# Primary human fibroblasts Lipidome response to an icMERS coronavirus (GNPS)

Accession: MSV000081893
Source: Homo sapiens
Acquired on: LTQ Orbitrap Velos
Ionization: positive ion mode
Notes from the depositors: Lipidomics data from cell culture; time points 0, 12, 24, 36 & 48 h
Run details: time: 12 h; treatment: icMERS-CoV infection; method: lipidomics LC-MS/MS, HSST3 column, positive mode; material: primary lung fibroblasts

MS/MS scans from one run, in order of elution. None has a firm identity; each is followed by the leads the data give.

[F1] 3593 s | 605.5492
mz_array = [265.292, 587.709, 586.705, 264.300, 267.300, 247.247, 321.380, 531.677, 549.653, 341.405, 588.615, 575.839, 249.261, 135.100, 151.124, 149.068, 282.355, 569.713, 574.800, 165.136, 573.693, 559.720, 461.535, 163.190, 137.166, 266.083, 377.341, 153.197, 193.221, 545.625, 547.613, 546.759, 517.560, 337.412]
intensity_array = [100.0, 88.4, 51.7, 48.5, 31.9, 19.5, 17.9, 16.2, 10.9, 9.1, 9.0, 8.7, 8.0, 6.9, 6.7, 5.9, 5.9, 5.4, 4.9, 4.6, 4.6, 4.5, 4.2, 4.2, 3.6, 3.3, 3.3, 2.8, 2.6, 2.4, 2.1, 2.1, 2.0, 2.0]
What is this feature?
Composition C39H73O4+; not identified further. A better scan would help confirm this.

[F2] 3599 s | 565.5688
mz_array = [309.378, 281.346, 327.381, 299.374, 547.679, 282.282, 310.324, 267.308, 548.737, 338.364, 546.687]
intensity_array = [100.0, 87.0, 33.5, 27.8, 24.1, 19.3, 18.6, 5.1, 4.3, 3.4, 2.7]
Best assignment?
Composition C36H73N2O2+; not identified further. A better scan would help confirm this. Much of the strong signal is not assigned to this ion.

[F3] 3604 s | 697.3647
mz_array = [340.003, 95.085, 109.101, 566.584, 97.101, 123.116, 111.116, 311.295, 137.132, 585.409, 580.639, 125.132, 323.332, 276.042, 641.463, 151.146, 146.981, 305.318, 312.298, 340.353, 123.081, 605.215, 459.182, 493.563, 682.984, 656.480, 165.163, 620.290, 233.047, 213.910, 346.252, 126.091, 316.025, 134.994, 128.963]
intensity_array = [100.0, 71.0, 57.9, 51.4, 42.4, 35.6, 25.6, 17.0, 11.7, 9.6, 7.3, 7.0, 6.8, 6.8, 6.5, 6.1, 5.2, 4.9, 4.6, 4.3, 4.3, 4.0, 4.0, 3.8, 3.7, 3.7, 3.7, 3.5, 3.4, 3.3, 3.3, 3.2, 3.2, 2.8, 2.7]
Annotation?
Small ions: 137.132 C10H17+, 125.132 C9H17+, 123.116 C9H15+, 111.116 C8H15+, 109.101 C8H13+, 97.101 C7H13+, 95.085 C7H11+. Formula: undetermined. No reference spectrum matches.

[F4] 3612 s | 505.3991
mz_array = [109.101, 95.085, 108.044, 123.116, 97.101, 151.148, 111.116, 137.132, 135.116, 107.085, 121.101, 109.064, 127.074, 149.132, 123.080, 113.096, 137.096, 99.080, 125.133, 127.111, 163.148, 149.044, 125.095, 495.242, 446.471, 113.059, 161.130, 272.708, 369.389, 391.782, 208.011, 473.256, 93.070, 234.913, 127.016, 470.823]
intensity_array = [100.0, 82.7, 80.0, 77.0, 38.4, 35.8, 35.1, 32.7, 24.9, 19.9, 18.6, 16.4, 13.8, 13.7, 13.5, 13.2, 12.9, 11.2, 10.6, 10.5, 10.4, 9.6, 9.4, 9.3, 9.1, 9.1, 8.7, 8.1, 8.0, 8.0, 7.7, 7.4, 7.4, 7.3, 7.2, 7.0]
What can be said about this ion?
Candidate ion formulas, none certain: C30H53N2O4+ (score 0.65, explains 100%). If right, neutral C30H52N2O4, [M+H]+. If C30H53N2O4+: fragment formulas: 163.148 C12H19+, 151.148 C11H19+, 149.132 C11H17+, 137.132 C10H17+, 137.096 C9H13O+, 135.116 C10H15+, 127.111 C8H15O+, 127.074 C7H11O2+, 125.133 C9H17+, 125.095 C8H13O+, 123.116 C9H15+, 123.080 C8H11O+, 121.101 C9H13+, 113.096 C7H13O+, 113.059 C6H9O2+, 111.116 C8H15+, 109.101 C8H13+, 109.064 C7H9O+, 108.044 C6H6NO+, 107.085 C8H11+, 99.080 C6H11O+, 97.101 C7H13+, 95.085 C7H11+, 93.070 C7H9+. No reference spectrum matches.

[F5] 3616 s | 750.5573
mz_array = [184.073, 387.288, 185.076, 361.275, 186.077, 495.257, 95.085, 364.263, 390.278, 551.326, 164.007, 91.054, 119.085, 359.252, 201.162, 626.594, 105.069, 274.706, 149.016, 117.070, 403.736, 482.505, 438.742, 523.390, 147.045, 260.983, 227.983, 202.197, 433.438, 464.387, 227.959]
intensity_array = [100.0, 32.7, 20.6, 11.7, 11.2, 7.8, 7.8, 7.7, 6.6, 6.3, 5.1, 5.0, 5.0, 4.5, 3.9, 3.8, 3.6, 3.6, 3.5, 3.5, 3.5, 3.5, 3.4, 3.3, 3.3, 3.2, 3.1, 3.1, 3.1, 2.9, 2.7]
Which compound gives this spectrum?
Small ions: 119.085 C9H11+, 95.085 C7H11+, 91.054 C7H7+. Formula: undetermined. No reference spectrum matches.

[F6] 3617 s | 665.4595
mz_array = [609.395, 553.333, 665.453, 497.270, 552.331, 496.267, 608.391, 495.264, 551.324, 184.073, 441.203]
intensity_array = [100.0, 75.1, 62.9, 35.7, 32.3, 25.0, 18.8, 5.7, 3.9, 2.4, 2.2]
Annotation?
Composition C42H64O4P+; not identified further. The selected precursor is its M+2 isotope peak.

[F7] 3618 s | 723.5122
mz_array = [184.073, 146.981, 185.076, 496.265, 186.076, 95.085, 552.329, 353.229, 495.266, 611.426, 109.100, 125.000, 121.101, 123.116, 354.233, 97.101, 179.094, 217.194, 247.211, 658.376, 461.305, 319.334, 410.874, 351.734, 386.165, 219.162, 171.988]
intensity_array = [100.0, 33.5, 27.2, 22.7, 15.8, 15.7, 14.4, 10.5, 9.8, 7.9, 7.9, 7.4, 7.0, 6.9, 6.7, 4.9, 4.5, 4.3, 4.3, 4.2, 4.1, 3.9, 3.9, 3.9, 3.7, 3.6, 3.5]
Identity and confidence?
Small ions: 121.101 C9H13+, 109.100 C8H13+, 95.085 C7H11+. Formula: undetermined. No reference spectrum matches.

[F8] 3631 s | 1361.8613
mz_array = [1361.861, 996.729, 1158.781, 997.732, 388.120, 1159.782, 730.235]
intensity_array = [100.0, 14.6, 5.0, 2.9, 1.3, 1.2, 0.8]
annotation = ["precursor", "", "C60H113NNaO18+", "", "", "", ""]
What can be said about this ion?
C68H126N2NaO23+; most likely C68H126N2O23 as [M+Na]+. No structure assigned. Confidence 0.85.
Possible structures for C68H126N2O23 [M+Na]+ (probability): 12% Gb4Cer d18:1/24:0, CCCCCCCCCCCCCC=CC(O)C(COC1OC(CO)C(OC2OC(CO)C(OC3OC(CO)C(O)C(OC4OC(CO)C(O)C(O)C4NC(C)=O)C3O)C(O)C2O)C(O)C1O)NC(=O)CCCCCCCCCCCCCCCCCCCCCCC; 88% something else

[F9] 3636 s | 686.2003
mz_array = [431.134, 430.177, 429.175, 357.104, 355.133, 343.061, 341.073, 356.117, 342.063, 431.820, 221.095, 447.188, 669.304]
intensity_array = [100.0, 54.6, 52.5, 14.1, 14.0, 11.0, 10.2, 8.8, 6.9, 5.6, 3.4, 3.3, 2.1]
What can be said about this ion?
Reads as siloxane background ion. A better scan would help confirm this. Confidence 0.93.

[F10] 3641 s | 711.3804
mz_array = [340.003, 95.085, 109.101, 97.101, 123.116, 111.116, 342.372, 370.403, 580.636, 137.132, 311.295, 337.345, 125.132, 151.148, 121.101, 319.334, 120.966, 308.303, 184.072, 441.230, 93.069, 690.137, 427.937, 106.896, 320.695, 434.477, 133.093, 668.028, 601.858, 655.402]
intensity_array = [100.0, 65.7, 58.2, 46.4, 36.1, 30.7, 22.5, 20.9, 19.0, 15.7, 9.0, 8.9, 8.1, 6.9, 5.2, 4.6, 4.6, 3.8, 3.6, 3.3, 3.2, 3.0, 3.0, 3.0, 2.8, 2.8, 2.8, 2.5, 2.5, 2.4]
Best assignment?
Small ions: 151.148 C11H19+, 137.132 C10H17+, 125.132 C9H17+, 123.116 C9H15+, 121.101 C9H13+, 111.116 C8H15+, 109.101 C8H13+, 97.101 C7H13+, 95.085 C7H11+. Formula: undetermined. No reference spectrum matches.

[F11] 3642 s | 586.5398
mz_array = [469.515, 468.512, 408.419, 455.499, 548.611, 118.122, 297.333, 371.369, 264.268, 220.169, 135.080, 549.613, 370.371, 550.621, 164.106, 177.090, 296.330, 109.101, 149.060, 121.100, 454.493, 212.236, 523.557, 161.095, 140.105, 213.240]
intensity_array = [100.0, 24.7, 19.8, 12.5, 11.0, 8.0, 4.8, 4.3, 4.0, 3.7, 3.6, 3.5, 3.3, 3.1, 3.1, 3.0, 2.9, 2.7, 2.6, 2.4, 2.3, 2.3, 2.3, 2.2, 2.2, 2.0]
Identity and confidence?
Tentative composition C35H72NO5+. A better scan would help confirm this.

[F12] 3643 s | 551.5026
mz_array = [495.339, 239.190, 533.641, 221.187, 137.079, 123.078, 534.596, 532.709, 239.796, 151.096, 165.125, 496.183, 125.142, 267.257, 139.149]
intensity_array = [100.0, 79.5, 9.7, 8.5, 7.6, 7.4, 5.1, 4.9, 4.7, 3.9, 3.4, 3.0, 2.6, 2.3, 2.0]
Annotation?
Composition C35H67O4+; not identified further. A better scan would help confirm this.

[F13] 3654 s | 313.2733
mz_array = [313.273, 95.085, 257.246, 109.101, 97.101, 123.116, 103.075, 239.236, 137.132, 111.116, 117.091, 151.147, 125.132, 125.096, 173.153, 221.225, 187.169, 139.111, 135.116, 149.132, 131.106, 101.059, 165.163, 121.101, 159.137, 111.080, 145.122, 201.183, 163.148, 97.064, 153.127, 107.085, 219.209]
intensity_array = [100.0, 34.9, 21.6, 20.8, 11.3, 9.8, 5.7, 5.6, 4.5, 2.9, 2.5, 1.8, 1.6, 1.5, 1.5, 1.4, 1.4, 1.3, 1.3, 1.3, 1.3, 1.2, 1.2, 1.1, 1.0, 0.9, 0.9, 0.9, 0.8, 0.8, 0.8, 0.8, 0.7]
annotation = ["precursor", "C7H11+", "C16H33O2+", "C8H13+", "C7H13+", "C9H15+", "C5H11O2+", "C16H31O+", "C10H17+", "C8H15+", "C6H13O2+", "C11H19+", "C9H17+", "C8H13O+", "C10H21O2+", "C16H29+", "C11H23O2+", "", "", "", "", "", "", "", "", "", "", "", "", "", "", "", ""]
What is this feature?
Likely the lipid MG 16:0 (C19H38O4, [M+H-H2O]+). Confidence 0.73.

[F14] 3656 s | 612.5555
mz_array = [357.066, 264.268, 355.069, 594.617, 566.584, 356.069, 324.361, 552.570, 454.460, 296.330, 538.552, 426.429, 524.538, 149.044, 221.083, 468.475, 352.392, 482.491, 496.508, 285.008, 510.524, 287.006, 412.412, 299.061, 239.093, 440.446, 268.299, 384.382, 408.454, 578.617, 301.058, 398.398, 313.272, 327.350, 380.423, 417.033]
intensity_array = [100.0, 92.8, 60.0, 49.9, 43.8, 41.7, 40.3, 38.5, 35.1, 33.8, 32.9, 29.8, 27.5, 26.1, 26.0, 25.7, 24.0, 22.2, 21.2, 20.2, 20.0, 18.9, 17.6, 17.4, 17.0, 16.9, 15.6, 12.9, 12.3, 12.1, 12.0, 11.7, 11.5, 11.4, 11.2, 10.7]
annotation = ["", "C18H34N+", "", "", "", "", "C22H46N+", "", "C29H60NO2+", "C20H42N+", "C35H72NO2+", "C27H56NO2+", "C34H70NO2+", "C5H9O5+", "", "C30H62NO2+", "C24H50N+", "C31H64NO2+", "C32H66NO2+", "", "C33H68NO2+", "", "C26H54NO2+", "", "", "C28H58NO2+", "C18H38N+", "C24H50NO2+", "C28H58N+", "", "", "C25H52NO2+", "C19H37O3+", "", "C26H54N+", ""]
What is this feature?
Tentative composition C37H74NO5+. A better scan would help confirm this. Confidence 0.73.

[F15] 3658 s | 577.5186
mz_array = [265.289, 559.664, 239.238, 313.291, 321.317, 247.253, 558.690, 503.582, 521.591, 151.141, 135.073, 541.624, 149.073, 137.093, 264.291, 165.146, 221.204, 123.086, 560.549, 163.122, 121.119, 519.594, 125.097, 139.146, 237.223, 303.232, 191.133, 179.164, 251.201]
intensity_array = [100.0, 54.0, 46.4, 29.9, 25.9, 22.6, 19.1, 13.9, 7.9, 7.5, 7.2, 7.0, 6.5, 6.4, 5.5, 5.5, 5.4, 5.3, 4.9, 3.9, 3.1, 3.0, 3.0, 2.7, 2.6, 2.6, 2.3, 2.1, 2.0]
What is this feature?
Tentative composition C37H69O4+.

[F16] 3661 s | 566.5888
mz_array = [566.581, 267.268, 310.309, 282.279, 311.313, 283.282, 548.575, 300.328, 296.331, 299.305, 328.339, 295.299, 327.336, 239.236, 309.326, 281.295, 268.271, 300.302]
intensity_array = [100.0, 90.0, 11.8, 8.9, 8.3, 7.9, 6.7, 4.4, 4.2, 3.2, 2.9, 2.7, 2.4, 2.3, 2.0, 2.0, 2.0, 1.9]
annotation = ["precursor", "C18H35O+", "C20H40NO+", "C18H36NO+", "", "", "C37H74NO+", "", "C20H42N+", "", "", "", "", "", "", "", "", ""]
What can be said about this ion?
C37H76NO2+; most likely C37H75NO2 as [M+H]+. No structure assigned. A better scan would help confirm this. Confidence 0.75.
